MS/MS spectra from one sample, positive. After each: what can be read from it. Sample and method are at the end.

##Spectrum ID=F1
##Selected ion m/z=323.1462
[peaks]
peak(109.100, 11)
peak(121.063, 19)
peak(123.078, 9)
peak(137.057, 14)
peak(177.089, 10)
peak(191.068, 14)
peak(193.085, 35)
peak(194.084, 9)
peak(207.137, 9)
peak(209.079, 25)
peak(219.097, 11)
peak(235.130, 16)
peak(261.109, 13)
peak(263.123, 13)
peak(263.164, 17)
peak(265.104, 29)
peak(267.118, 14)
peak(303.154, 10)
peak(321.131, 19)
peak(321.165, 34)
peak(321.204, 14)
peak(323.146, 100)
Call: Ion formula probably C15H24NaO6+. The call may need more than this one scan. tR 9.2 min.
Peak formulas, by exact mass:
  m/z 323.146 C15H24NaO6+ precursor
  m/z 267.118 C12H20NaO5+ (loss of C3H4O)
  m/z 265.104 C12H18NaO5+ (loss of C3H6O)
  m/z 263.123 C13H20NaO4+ (loss of C2H4O2)
  m/z 261.109 C13H18NaO4+ (loss of C2H6O2)
  m/z 235.130 C12H20NaO3+ (loss of C3H4O3)
  m/z 207.137 C13H19O2+
  m/z 191.068 C9H12NaO3+
  m/z 177.089 C9H14NaO2+
  m/z 121.063 C6H10NaO+
  m/z 109.100 C8H13+

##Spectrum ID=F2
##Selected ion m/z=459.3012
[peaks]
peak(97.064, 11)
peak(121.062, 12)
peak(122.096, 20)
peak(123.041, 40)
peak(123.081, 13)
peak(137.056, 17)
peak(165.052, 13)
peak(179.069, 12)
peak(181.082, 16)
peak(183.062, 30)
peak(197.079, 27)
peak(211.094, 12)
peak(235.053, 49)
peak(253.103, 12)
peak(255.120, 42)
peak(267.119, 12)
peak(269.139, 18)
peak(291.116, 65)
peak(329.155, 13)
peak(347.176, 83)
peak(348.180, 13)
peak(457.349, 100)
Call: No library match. Formula: undetermined. tR 6.9 min.

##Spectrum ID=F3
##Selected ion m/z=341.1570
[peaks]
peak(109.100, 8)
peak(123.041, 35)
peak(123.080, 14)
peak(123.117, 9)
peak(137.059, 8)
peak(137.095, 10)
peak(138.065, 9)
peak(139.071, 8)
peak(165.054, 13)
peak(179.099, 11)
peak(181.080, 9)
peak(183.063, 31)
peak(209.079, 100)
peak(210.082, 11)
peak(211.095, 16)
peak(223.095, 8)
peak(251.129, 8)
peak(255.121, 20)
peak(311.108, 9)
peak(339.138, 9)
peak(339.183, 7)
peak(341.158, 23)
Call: Ion formula probably C15H26NaO7+. The call may need more than this one scan. tR 7.7 min.
Peak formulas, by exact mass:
  m/z 341.158 C15H26NaO7+ precursor
  m/z 311.108 C13H20NaO7+ (loss of C2H6)
  m/z 251.129 C14H19O4+ (loss of CH7NaO3)
  m/z 223.095 C12H15O4+
  m/z 183.063 C7H12NaO4+
  m/z 165.054 C9H9O3+
  m/z 137.095 C9H13O+
  m/z 123.117 C9H15+
  m/z 109.100 C8H13+

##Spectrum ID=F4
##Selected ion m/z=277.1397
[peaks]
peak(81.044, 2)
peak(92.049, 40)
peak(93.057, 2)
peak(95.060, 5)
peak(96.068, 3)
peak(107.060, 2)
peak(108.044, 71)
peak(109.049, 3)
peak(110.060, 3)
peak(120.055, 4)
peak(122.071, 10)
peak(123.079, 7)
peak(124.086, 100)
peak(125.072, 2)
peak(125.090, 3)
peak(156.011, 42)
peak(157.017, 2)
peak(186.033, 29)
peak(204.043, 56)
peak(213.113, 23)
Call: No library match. Formula: undetermined. Low-mass fragments fit 95.060 C5H7N2+. tR 2.5 min.

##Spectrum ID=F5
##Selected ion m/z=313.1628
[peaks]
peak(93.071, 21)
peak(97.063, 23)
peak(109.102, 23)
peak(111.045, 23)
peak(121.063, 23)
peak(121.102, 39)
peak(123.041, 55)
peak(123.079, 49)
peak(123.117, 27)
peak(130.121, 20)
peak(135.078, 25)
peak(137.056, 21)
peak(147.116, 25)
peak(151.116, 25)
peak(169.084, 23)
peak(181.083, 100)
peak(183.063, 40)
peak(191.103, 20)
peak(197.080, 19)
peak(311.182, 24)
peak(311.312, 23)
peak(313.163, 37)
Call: Ion formula probably C14H26NaO6+. The call may need more than this one scan. tR 6.6 min.
Peak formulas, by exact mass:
  m/z 313.163 C14H26NaO6+ precursor
  m/z 191.103 C10H16NaO2+
  m/z 183.063 C7H12NaO4+
  m/z 147.116 C11H15+
  m/z 135.078 C7H12NaO+
  m/z 123.117 C9H15+
  m/z 121.102 C9H13+
  m/z 121.063 C6H10NaO+
  m/z 111.045 C6H7O2+
  m/z 109.102 C8H13+

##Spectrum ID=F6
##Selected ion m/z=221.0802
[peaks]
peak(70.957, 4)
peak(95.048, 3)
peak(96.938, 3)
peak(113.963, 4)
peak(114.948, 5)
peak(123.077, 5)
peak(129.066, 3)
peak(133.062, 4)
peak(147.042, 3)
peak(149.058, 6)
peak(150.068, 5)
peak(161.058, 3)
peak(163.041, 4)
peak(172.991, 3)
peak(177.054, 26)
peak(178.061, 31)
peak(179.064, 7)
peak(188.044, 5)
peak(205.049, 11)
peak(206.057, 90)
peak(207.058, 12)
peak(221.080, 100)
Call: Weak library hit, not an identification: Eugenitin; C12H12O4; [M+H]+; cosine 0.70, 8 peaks. Tentative formulas, best first: C12H13O4+ (score 0.95, explains 49%). If C12H13O4+: fragments: 205.049 C11H9O4+, 177.054 C10H9O3+, 149.058 C9H9O2+. tR 9.7 min.

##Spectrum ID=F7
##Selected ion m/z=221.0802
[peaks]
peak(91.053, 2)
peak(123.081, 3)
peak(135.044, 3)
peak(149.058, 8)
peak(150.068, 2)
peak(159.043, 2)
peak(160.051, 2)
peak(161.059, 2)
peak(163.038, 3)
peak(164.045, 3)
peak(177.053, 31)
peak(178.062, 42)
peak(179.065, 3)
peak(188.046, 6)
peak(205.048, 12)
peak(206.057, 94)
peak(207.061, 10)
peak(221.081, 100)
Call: Likely Eugenitin, COc1cc2oc(C)cc(=O)c2c(O)c1C or a close isomer (C12H12O4, [M+H]+). tR 3.2 min.
Ranked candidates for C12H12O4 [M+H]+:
  Eugenitin, COc1cc2oc(C)cc(=O)c2c(O)c1C: 31%
  2,6-dimethyl-5-methoxyl-7-hydroxylchromone, COc1c(C)c(O)cc2oc(C)cc(=O)c12: 6%
  Isoeugenitin, COc1cc(O)c2c(=O)cc(C)oc2c1C: 4%
  not listed: 59%
Peak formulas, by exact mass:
  m/z 221.081 C12H13O4+ precursor
  m/z 205.048 C11H9O4+ (loss of CH4)

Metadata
Acquired on: impact HD
Method: LC-MS/MS, Bruker impact HD
Run type: blank
Data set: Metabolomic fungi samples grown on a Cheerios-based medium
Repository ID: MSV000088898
